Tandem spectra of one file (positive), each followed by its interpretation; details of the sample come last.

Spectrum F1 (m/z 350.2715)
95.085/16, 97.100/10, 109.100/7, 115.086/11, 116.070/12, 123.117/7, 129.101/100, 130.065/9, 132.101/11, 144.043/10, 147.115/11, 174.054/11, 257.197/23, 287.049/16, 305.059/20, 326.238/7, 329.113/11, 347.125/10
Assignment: Small ions: 116.070 C5H10NO2+, 115.086 C5H11N2O+, 97.100 C7H13+. tR 6.8 min.

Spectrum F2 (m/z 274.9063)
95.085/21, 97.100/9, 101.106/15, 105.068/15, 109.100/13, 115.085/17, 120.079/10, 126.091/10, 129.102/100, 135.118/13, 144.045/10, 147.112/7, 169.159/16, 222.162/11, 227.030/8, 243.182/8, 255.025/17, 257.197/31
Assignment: No annotation. tR 6.8 min.

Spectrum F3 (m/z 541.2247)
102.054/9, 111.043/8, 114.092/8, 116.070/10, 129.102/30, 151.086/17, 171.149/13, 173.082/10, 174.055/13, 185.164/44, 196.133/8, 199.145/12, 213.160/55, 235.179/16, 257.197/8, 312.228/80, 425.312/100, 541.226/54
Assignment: Small ions: 116.070 C5H10NO2+, 102.054 C4H8NO2+. tR 7.0 min.

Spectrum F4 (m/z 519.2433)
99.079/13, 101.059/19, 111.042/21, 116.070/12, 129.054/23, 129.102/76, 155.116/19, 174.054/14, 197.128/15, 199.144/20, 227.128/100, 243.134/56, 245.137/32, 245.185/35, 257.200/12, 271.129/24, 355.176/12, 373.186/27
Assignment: Losses from the precursor: C6H10O4 to 373.186. Small ions: 116.070 C5H10NO2+. tR 7.1 min.

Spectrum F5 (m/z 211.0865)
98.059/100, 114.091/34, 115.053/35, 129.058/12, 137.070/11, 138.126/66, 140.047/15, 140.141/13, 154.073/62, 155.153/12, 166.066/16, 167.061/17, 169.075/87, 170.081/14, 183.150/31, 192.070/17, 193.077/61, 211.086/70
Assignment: Composition C13H11N2O+; not identified further. This scan alone may not settle the call. tR 7.4 min.

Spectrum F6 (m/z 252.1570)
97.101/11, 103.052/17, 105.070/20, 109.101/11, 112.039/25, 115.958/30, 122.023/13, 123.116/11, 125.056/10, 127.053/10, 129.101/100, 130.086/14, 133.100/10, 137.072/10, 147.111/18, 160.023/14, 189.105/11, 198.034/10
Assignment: Ion formula probably C12H23NNaO3+. Another ion of the same compound would help confirm this. Some main peaks are unassigned, so the spectrum may be mixed. tR 7.4 min.

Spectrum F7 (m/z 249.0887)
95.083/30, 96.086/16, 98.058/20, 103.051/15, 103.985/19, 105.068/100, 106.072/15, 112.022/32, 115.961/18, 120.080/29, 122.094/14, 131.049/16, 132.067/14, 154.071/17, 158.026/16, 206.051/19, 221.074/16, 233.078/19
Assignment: Losses from the precursor: C3H9NO2 to 158.026. Candidate ion formulas, none certain: C9H17N2O4S+ 0.10. tR 8.0 min.

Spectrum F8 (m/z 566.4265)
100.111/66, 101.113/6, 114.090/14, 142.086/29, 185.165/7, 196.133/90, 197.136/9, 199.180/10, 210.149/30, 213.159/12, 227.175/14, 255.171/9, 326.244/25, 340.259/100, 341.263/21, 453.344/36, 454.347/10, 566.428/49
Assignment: Ion formula probably C30H56N5O5+. tR 8.2 min.
Peak assignments: 566.428 = precursor | 340.259 = C18H34N3O3+ | 326.244 = C17H32N3O3+ | 227.175 = C12H23N2O2+ | 213.159 = C11H21N2O2+ | 210.149 = C12H20NO2+ | 199.180 = C11H23N2O+ | 196.133 = C11H18NO2+ | 185.165 = C10H21N2O+ | 142.086 = C7H12NO2+ | 114.090 = C6H12NO+ | 100.111 = C6H14N+

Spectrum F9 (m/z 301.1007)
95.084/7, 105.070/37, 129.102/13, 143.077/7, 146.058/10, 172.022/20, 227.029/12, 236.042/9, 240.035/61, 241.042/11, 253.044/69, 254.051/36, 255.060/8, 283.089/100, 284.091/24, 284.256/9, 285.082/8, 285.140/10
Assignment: Ion formula probably C16H17N2O2S+. This scan alone may not settle the call. tR 8.7 min.
Peak assignments: 283.089 = C16H15N2OS+ | 253.044 = C14H9N2OS+ | 241.042 = C13H9N2OS+ | 227.029 = C12H7N2OS+ | 172.022 = C10H6NS+ | 146.058 = C9H8NO+ | 105.070 = C8H9+ | 95.084 = C7H11+

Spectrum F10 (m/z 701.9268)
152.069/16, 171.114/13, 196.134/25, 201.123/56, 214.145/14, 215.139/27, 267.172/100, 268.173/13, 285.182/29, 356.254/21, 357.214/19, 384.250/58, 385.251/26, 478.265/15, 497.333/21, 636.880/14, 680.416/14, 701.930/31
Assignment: Unassigned. tR 9.2 min.

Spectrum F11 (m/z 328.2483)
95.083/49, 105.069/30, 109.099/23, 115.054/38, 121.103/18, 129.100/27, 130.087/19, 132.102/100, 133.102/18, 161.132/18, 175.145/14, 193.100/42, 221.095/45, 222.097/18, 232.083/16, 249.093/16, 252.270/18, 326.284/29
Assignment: Ion formula probably C18H34NO4+. This scan alone may not settle the call. tR 9.4 min.
Peak assignments: 161.132 = C12H17+ | 132.102 = C6H14NO2+ | 130.087 = C6H12NO2+ | 115.054 = C9H7+ | 109.099 = C8H13+ | 105.069 = C8H9+ | 95.083 = C7H11+

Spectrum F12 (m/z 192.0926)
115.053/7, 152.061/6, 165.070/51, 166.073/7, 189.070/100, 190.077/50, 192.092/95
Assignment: Candidate ion formulas, none certain: C10H11FN3+ 0.52. If right, neutral C10H10FN3, [M+H]+. Under C10H11FN3+: fragment formulas: 152.061 C7H7FN3+, 115.053 C9H7+. tR 9.6 min.

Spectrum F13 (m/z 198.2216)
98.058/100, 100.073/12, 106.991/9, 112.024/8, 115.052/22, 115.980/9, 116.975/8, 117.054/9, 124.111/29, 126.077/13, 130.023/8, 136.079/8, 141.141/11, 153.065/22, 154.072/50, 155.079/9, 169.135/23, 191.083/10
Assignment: Ion formula probably C13H28N+. Possibly formed in the source. Some main peaks are unassigned, so the spectrum may be mixed. tR 9.9 min.

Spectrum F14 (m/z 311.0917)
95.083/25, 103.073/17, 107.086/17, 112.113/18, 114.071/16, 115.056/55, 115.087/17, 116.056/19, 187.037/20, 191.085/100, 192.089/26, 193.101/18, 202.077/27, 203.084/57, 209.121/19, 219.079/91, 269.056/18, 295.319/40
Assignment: Ion formula probably C18H15O5+. Some main peaks are unassigned, so the spectrum may be mixed. tR 10.5 min.

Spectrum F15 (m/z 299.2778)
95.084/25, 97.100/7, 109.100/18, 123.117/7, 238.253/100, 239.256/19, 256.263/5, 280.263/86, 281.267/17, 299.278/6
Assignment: Candidate ion formulas, none certain: C16H35N4O+ 0.76. If right, neutral C16H34N4O, [M+H]+. Under C16H35N4O+: fragments: 123.117 C9H15+, 109.100 C8H13+, 97.100 C7H13+, 95.084 C7H11+. tR 10.8 min.

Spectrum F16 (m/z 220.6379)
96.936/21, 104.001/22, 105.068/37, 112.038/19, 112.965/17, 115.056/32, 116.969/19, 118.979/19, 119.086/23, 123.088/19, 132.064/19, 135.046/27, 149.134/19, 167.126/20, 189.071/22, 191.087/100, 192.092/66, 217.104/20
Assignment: No confident match or formula. tR 11.4 min.

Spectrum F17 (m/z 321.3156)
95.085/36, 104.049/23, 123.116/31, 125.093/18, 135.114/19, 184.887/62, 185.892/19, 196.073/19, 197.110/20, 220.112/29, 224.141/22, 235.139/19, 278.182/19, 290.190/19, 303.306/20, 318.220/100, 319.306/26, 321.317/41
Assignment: Losses from the precursor: H2O to 303.306. tR 14.6 min.

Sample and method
Organism: Photorhabdus or Xenorhabdus
Mass spectrometer: impact
Preparation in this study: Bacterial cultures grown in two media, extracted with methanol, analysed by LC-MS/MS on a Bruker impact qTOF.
Method: Bruker impact qTOF LC-MS/MS
Material: bacterial culture extract
Extract: methanol
Dataset: PhotoXeno Thai screen
Accession: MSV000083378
